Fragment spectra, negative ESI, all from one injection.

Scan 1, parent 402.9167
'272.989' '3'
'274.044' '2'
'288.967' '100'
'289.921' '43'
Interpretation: Likely inorganic or metal-containing ion. A better scan would help confirm this. (p = 0.78). Elutes at 9.4 min. CE 35.

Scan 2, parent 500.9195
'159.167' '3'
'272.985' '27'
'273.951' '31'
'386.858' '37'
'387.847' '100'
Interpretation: Likely inorganic or metal-containing ion. (p = 0.65). Elutes at 9.5 min. CE 35.

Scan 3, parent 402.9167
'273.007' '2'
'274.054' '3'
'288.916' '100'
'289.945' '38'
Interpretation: Likely inorganic or metal-containing ion. (p = 0.65). Elutes at 9.5 min. CE 35.

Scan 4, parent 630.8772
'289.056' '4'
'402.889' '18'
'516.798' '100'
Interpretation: Likely inorganic or metal-containing ion. (p = 0.65). Elutes at 9.5 min. CE 35.

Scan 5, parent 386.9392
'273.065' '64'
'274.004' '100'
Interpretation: Likely inorganic or metal-containing ion. A better scan would help confirm this. (p = 0.78). Elutes at 9.5 min. CE 35.

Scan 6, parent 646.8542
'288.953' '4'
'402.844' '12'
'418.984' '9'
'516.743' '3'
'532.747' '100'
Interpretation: Likely inorganic or metal-containing ion. (p = 0.65). Elutes at 9.5 min. CE 35.

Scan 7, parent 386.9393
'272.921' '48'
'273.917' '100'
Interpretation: Likely inorganic or metal-containing ion. A better scan would help confirm this. (p = 0.78). Elutes at 9.5 min. CE 35.

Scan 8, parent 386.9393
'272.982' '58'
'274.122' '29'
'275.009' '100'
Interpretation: Likely inorganic or metal-containing ion. A better scan would help confirm this. (p = 0.78). Elutes at 9.5 min. CE 35.

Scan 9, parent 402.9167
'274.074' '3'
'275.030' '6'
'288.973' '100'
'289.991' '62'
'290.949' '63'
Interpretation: Likely inorganic or metal-containing ion. A better scan would help confirm this. (p = 0.78). Elutes at 9.5 min. CE 35.

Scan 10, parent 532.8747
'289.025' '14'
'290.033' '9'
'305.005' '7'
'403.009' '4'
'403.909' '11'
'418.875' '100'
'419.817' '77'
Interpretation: Likely inorganic or metal-containing ion. A better scan would help confirm this. (p = 0.78). Elutes at 9.5 min. CE 35.

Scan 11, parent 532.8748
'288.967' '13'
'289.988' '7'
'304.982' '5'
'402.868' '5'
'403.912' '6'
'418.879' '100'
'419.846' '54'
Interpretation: Likely inorganic or metal-containing ion. (p = 0.80). Elutes at 9.6 min. CE 35.

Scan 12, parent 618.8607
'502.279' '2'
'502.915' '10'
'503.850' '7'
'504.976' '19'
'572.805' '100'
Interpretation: Likely inorganic or metal-containing ion. (p = 0.65). Elutes at 9.6 min. CE 35.

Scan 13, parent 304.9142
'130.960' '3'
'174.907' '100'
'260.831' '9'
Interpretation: Likely inorganic or metal-containing ion. (p = 0.65). Elutes at 9.6 min. CE 35.

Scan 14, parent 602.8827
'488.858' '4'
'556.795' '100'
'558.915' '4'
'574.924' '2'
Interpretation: Likely inorganic or metal-containing ion. (p = 0.65). Elutes at 9.6 min. CE 35.

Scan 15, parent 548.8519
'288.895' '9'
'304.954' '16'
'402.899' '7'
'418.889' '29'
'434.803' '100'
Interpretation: Likely inorganic or metal-containing ion. (p = 0.65). Elutes at 9.6 min. CE 35.

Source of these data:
Listed for the study as a whole: Petroselinum crispum, blank sample
MS platform: LTQ-FT (Thermo Fisher Scientific)
Sample metadata: organism: Petroselinum crispum; tissue: shoot; treatment: greenhouse grown, 15N labeled
Project: LC-MS analysis of parsley
